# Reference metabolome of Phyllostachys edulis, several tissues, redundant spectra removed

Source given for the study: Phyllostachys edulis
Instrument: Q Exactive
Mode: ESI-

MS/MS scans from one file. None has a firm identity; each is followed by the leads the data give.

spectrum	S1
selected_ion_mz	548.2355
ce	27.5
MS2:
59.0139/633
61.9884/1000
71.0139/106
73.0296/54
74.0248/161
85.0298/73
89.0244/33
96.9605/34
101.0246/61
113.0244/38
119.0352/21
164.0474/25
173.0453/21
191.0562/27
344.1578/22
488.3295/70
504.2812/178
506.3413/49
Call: Tentative composition C24H38NO13-. (p = 0.57).
Annotated peaks: m/z 59.0139 C2H3O2-; m/z 71.0139 C3H3O2-; m/z 73.0296 C3H5O2-; m/z 74.0248 C2H4NO2-; m/z 85.0298 C4H5O2-; m/z 101.0246 C4H5O3-

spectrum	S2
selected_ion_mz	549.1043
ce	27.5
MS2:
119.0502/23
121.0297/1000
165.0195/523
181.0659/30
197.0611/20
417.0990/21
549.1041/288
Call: Tentatively O=C(O)c1ccc(C(=O)OCCOC(=O)c2ccc(C(=O)OCCOC(=O)c3ccc(C(=O)O)cc3)cc2)cc1 or a related isomer (C28H22O12, [M-H]-). (p = 0.50).
Annotated peaks: m/z 121.0297 C7H5O2-; m/z 165.0195 C8H5O4-; m/z 549.1041 C28H21O12- precursor
Structure candidates for C28H22O12 [M-H]-, most likely first: O=C(O)c1ccc(C(=O)OCCOC(=O)c2ccc(C(=O)OCCOC(=O)c3ccc(C(=O)O)cc3)cc2)cc1: 38%; none of these: 62%

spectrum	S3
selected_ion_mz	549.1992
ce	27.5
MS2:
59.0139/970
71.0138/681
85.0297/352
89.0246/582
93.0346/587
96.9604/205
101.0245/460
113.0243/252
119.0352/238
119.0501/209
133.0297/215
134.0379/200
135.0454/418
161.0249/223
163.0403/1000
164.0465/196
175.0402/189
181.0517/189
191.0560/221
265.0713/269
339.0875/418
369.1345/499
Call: Tentative composition C27H33O12-. This spectrum alone may not be enough to confirm it. (p = 0.70).
Annotated peaks: m/z 59.0139 C2H3O2-; m/z 71.0138 C3H3O2-; m/z 85.0297 C4H5O2-; m/z 89.0246 C3H5O3-; m/z 93.0346 C6H5O-; m/z 101.0245 C4H5O3-; m/z 113.0243 C5H5O3-; m/z 119.0352 C4H7O4-; m/z 119.0501 C8H7O-; m/z 133.0297 C8H5O2-; m/z 134.0379 C8H6O2-•; m/z 135.0454 C8H7O2-; m/z 161.0249 C9H5O3-; m/z 163.0403 C9H7O3-; m/z 175.0402 C10H7O3-; m/z 181.0517 C9H9O4-; m/z 191.0560 C7H11O6-; m/z 339.0875 C19H15O6-; m/z 369.1345 C21H21O6-

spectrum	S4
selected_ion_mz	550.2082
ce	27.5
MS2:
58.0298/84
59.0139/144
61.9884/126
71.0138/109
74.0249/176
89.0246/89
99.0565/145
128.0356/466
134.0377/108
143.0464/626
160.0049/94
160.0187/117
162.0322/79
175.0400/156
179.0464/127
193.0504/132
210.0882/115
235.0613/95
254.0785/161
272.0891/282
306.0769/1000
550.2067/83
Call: Low-mass fragments fit 143.0464 C5H7N2O3-, 128.0356 C5H6NO3-, 99.0565 C4H7N2O-, 89.0246 C3H5O3-, 74.0249 C2H4NO2-, 71.0138 C3H3O2-, 59.0139 C2H3O2-, 58.0298 C2H4NO-. Possible markers: 74.0249 (glycinate).

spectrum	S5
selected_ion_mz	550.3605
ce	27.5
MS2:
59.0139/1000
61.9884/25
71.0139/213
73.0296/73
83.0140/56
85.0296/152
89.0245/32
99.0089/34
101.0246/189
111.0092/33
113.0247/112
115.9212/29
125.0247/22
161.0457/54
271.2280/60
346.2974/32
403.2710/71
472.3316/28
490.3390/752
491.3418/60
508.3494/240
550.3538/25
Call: Tentative composition C27H52NO10-. (p = 0.82).
Annotated peaks: m/z 59.0139 C2H3O2-; m/z 71.0139 C3H3O2-; m/z 73.0296 C3H5O2-; m/z 83.0140 C4H3O2-; m/z 85.0296 C4H5O2-; m/z 101.0246 C4H5O3-; m/z 113.0247 C5H5O3-; m/z 161.0457 C6H9O5-; m/z 271.2280 C16H31O3-; m/z 403.2710 C21H39O7-; m/z 490.3390 C25H48NO8- (loss of C2H4O2); m/z 508.3494 C25H50NO9- (loss of C2H2O)

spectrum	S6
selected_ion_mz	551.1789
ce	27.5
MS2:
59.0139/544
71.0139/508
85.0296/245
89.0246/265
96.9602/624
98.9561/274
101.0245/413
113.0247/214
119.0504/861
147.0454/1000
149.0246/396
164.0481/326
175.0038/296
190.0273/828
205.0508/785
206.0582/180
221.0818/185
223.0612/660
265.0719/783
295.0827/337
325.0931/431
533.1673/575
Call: Tentative composition C26H31O13-. (p = 0.57).
Annotated peaks: m/z 59.0139 C2H3O2-; m/z 71.0139 C3H3O2-; m/z 85.0296 C4H5O2-; m/z 89.0246 C3H5O3-; m/z 101.0245 C4H5O3-; m/z 113.0247 C5H5O3-; m/z 119.0504 C8H7O-; m/z 147.0454 C9H7O2-; m/z 149.0246 C8H5O3-; m/z 164.0481 C9H8O3-•; m/z 190.0273 C10H6O4-•; m/z 205.0508 C11H9O4-; m/z 206.0582 C11H10O4-•; m/z 221.0818 C12H13O4-; m/z 223.0612 C11H11O5-; m/z 265.0719 C13H13O6-; m/z 295.0827 C14H15O7-; m/z 325.0931 C15H17O8-; m/z 533.1673 C26H29O12- (loss of H2O)

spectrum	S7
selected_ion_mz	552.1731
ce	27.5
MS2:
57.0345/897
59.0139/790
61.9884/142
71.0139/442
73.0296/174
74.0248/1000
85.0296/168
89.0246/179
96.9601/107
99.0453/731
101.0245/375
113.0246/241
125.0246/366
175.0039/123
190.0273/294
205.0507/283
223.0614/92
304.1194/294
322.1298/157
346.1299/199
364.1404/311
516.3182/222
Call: Tentative composition C25H30NO13-. (p = 0.78).
Annotated peaks: m/z 57.0345 C3H5O-; m/z 59.0139 C2H3O2-; m/z 71.0139 C3H3O2-; m/z 73.0296 C3H5O2-; m/z 74.0248 C2H4NO2-; m/z 85.0296 C4H5O2-; m/z 89.0246 C3H5O3-; m/z 99.0453 C5H7O2-; m/z 101.0245 C4H5O3-; m/z 113.0246 C5H5O3-; m/z 125.0246 C6H5O3-; m/z 190.0273 C10H6O4-•; m/z 205.0507 C11H9O4-; m/z 223.0614 C11H11O5-; m/z 304.1194 C16H18NO5-; m/z 322.1298 C16H20NO6-; m/z 346.1299 C18H20NO6-; m/z 364.1404 C18H22NO7-

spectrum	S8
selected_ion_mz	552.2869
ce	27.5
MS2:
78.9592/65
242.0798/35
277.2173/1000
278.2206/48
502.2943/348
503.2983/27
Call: Tentatively the lipid LPC 18:3 (C26H48NO7P, [M+Cl]-). (p = 0.60).
Annotated peaks: m/z 277.2173 C18H29O2-

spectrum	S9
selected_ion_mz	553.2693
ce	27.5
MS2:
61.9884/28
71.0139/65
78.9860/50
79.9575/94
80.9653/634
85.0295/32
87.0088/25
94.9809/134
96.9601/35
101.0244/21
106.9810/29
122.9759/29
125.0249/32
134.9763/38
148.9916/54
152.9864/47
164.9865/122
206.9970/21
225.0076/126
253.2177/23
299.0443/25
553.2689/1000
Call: Likely formula C25H46O11S ([M-H]-, ion C25H45O11S-). Likely class: Glycerolipids. (p = 0.99).
Annotated peaks: m/z 71.0139 C3H3O2-; m/z 78.9860 CH3O2S-; m/z 80.9653 HO3S-; m/z 85.0295 C4H5O2-; m/z 94.9809 CH3O3S-; m/z 96.9601 HO4S-; m/z 106.9810 C2H3O3S-; m/z 122.9759 C2H3O4S-; m/z 125.0249 C6H5O3-; m/z 134.9763 C3H3O4S-; m/z 148.9916 C4H5O4S-; m/z 152.9864 C3H5O5S-; m/z 164.9865 C4H5O5S-; m/z 225.0076 C6H9O7S-; m/z 553.2689 C25H45O11S- precursor

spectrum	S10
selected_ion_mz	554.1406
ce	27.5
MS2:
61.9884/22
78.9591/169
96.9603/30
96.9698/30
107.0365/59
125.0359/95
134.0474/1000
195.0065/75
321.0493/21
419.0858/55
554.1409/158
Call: Tentatively Cc1cn(C2CC(O)C(COP(=O)(O)OC3CC(n4cnc5c(N)ncnc54)OC3CO)O2)c(=O)[nH]c1=O or a related isomer (C20H26N7O10P, [M-H]-). (p = 0.52).
Annotated peaks: m/z 78.9591 O3P-; m/z 107.0365 C4H3N4-; m/z 125.0359 C5H5N2O2-; m/z 134.0474 C5H4N5-; m/z 195.0065 C5H8O6P-; m/z 554.1409 C20H25N7O10P- precursor
Structure candidates for C20H26N7O10P [M-H]-, most likely first: Cc1cn(C2CC(OP(=O)(O)OCC3OC(n4cnc5c(N)ncnc54)CC3O)C(CO)O2)c(=O)[nH]c1=O: 21%; Cc1cn(C2CC(O)C(COP(=O)(O)OC3CC(n4cnc5c(N)ncnc54)OC3CO)O2)c(=O)[nH]c1=O: 11%; none of these: 68%

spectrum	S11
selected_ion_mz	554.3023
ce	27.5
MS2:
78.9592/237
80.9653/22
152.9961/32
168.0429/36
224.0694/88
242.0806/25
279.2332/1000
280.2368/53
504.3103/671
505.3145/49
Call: Probably LPC 18:2, C26H50NO7P, as [M+Cl]-. (p = 0.71).
Annotated peaks: m/z 279.2332 C18H31O2-

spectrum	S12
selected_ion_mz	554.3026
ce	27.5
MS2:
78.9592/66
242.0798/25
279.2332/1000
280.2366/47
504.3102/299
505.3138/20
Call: Probably LPC 18:2, C26H50NO7P, as [M+Cl]-. (p = 0.71).
Annotated peaks: m/z 279.2332 C18H31O2-

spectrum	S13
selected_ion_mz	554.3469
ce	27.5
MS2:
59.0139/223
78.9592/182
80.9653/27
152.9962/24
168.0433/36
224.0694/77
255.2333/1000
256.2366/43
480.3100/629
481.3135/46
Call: Probably LPC 16:0, C24H50NO7P, as [M+CH3COO]-. (p = 0.76).
Annotated peaks: m/z 59.0139 C2H3O2-; m/z 78.9592 O3P-; m/z 224.0694 C7H15NO5P-; m/z 255.2333 C16H31O2-; m/z 480.3100 C23H47NO7P- (loss of C3H6O2)

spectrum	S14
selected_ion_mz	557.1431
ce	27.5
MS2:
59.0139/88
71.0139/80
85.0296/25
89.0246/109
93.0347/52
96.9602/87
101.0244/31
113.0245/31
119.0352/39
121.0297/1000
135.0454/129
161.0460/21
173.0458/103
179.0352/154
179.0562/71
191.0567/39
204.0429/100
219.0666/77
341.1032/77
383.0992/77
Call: Tentative composition C25H30ClO12-. (p = 0.83).
Annotated peaks: m/z 59.0139 C2H3O2-; m/z 71.0139 C3H3O2-; m/z 89.0246 C3H5O3-; m/z 93.0347 C6H5O-; m/z 121.0297 C7H5O2-; m/z 135.0454 C8H7O2-; m/z 173.0458 C7H9O5-; m/z 179.0352 C9H7O4-; m/z 179.0562 C6H11O6-; m/z 204.0429 C11H8O4-•; m/z 219.0666 C12H11O4-; m/z 341.1032 C19H17O6-; m/z 383.0992 C17H19O10-

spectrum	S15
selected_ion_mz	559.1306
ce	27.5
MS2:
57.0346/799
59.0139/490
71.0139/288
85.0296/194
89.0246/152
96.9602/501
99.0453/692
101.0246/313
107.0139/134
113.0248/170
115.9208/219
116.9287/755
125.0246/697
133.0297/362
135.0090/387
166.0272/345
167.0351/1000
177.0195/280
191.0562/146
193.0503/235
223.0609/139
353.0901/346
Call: Tentative composition C23H27O16-. (p = 0.80).
Annotated peaks: m/z 57.0346 C3H5O-; m/z 59.0139 C2H3O2-; m/z 71.0139 C3H3O2-; m/z 85.0296 C4H5O2-; m/z 89.0246 C3H5O3-; m/z 99.0453 C5H7O2-; m/z 101.0246 C4H5O3-; m/z 113.0248 C5H5O3-; m/z 125.0246 C6H5O3-; m/z 133.0297 C8H5O2-; m/z 166.0272 C8H6O4-•; m/z 167.0351 C8H7O4-; m/z 177.0195 C9H5O4-; m/z 191.0562 C7H11O6-; m/z 193.0503 C10H9O4-; m/z 223.0609 C11H11O5-

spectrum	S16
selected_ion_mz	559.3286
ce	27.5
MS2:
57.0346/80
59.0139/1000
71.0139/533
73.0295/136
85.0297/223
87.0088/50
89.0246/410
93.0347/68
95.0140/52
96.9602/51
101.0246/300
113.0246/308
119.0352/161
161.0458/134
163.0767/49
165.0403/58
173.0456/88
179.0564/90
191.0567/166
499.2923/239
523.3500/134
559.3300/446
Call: Candidate ion formulas, none certain: C32H47O8- (score 0.83, explains 87%). If right, neutral C32H48O8, [M-H]-. If C32H47O8-: assigned ions: 191.0567 C7H11O6-, 179.0564 C6H11O6-, 173.0456 C7H9O5-, 165.0403 C5H9O6-, 163.0767 C10H11O2-, 161.0458 C6H9O5-, 119.0352 C4H7O4-, 113.0246 C5H5O3-, 101.0246 C4H5O3-, 95.0140 C5H3O2-, 93.0347 C6H5O-, 89.0246 C3H5O3-, 87.0088 C3H3O3-, 85.0297 C4H5O2-, 73.0295 C3H5O2-, 71.0139 C3H3O2-, 59.0139 C2H3O2-, 57.0346 C3H5O-.

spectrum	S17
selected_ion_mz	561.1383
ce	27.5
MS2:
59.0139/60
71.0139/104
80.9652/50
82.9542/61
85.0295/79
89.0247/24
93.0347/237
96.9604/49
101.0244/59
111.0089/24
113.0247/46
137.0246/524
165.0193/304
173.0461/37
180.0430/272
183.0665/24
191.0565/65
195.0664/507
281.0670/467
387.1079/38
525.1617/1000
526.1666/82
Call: Likely formula C24H30O13 ([M+Cl]-, ion C24H30ClO13-). (p = 0.77).
Annotated peaks: m/z 59.0139 C2H3O2-; m/z 71.0139 C3H3O2-; m/z 82.9542 ClO3-; m/z 85.0295 C4H5O2-; m/z 93.0347 C6H5O-; m/z 101.0244 C4H5O3-; m/z 113.0247 C5H5O3-; m/z 137.0246 C7H5O3-; m/z 165.0193 C8H5O4-; m/z 180.0430 C9H8O4-•; m/z 191.0565 C7H11O6-; m/z 195.0664 C10H11O4-; m/z 281.0670 C13H13O7-; m/z 525.1617 C24H29O13- (loss of HCl)

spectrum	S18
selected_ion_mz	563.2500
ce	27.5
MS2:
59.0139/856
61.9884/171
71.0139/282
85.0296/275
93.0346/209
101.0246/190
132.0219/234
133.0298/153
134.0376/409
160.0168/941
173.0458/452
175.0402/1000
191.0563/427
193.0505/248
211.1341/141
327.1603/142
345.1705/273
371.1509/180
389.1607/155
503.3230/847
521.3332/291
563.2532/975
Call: Tentative composition C29H39O11-. (p = 0.84).
Annotated peaks: m/z 59.0139 C2H3O2-; m/z 71.0139 C3H3O2-; m/z 85.0296 C4H5O2-; m/z 93.0346 C6H5O-; m/z 101.0246 C4H5O3-; m/z 133.0298 C8H5O2-; m/z 134.0376 C8H6O2-•; m/z 173.0458 C7H9O5-; m/z 175.0402 C10H7O3-; m/z 191.0563 C7H11O6-; m/z 193.0505 C10H9O4-; m/z 211.1341 C12H19O3-; m/z 327.1603 C20H23O4-; m/z 345.1705 C20H25O5-; m/z 371.1509 C21H23O6-; m/z 389.1607 C21H25O7-; m/z 563.2532 C29H39O11- precursor

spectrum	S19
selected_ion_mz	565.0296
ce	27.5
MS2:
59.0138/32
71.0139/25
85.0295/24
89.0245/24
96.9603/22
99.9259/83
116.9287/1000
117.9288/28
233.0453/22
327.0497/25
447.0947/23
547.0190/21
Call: Likely inorganic or metal-containing ion. (p = 0.80)

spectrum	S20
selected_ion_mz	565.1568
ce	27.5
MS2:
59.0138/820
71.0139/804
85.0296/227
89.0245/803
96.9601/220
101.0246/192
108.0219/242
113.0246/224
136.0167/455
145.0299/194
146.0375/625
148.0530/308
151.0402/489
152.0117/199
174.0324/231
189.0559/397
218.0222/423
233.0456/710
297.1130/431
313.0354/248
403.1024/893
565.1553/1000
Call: Likely formula C26H30O14 ([M-H]-, ion C26H29O14-). (p = 0.98).
Annotated peaks: m/z 59.0138 C2H3O2-; m/z 71.0139 C3H3O2-; m/z 85.0296 C4H5O2-; m/z 89.0245 C3H5O3-; m/z 101.0246 C4H5O3-; m/z 108.0219 C6H4O2-•; m/z 113.0246 C5H5O3-; m/z 136.0167 C7H4O3-•; m/z 145.0299 C9H5O2-; m/z 146.0375 C9H6O2-•; m/z 148.0530 C9H8O2-•; m/z 151.0402 C8H7O3-; m/z 152.0117 C7H4O4-•; m/z 174.0324 C10H6O3-•; m/z 189.0559 C11H9O3-; m/z 218.0222 C11H6O5-•; m/z 233.0456 C12H9O5-; m/z 297.1130 C18H17O4-; m/z 313.0354 C16H9O7-; m/z 565.1553 C26H29O14- precursor

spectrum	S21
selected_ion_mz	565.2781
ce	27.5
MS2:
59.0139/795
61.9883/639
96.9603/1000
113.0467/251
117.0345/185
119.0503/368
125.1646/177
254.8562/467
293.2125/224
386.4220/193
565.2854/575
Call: Low-mass fragments fit 117.0345 C8H5O-, 59.0139 C2H3O2-.

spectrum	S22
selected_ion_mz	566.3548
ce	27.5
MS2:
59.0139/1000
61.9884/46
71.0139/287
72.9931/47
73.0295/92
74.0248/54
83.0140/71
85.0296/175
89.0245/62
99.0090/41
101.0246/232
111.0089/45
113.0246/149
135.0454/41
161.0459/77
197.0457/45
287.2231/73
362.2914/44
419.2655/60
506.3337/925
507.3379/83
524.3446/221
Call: Tentative composition C27H52NO11-. (p = 0.83).
Annotated peaks: m/z 59.0139 C2H3O2-; m/z 71.0139 C3H3O2-; m/z 72.9931 C2HO3-; m/z 73.0295 C3H5O2-; m/z 74.0248 C2H4NO2-; m/z 83.0140 C4H3O2-; m/z 85.0296 C4H5O2-; m/z 89.0245 C3H5O3-; m/z 99.0090 C4H3O3-; m/z 101.0246 C4H5O3-; m/z 111.0089 C5H3O3-; m/z 113.0246 C5H5O3-; m/z 135.0454 C8H7O2-; m/z 161.0459 C6H9O5-; m/z 197.0457 C9H9O5-; m/z 287.2231 C16H31O4-; m/z 362.2914 C19H40NO5-; m/z 419.2655 C21H39O8-; m/z 506.3337 C25H48NO9- (loss of C2H4O2); m/z 524.3446 C25H50NO10- (loss of C2H2O)
